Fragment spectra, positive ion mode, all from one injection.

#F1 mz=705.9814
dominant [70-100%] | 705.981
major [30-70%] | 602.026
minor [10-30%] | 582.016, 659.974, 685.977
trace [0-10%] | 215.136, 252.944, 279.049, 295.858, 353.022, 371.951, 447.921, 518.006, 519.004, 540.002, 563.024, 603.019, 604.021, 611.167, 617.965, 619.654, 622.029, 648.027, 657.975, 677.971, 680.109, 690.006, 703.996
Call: Precursor loses HF to 685.977, CH2O2 to 659.974. Retention time: 67 s.

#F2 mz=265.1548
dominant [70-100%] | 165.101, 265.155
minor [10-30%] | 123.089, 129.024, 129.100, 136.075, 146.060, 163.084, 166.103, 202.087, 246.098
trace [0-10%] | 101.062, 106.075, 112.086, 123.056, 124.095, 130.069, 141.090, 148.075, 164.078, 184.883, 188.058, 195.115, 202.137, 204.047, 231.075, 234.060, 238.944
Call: Peaks explained: 202.087 C12H12NO2+, 165.101 C9H13N2O+, 146.060 C9H8NO+, 136.075 C8H10NO+. Tentative composition C14H21N2O3+. Retention time: 176 s.

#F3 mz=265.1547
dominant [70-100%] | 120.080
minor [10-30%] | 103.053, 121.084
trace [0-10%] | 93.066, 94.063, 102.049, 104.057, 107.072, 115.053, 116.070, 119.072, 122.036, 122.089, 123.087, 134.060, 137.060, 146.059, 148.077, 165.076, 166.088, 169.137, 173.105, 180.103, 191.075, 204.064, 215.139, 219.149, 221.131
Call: Fragments: 180.103 C10H14NO2+, 120.080 C8H10N+, 103.053 C8H7+. Likely Phenylalanylvaline, CC(C)C(NC(=O)C(N)Cc1ccccc1)C(=O)O or a close isomer (C14H20N2O3, [M+H]+). Class: Carboxylic acids and derivatives. Retention time: 184 s.
Chance of each structure for C14H20N2O3 [M+H]+: Phenylalanylvaline, CC(C)C(NC(=O)C(N)Cc1ccccc1)C(=O)O 74%; not listed 26%

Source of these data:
Species: Homo sapiens
MS platform: maXis
Method: organic extract, maXis
Material: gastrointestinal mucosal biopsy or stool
Study: Human dataset
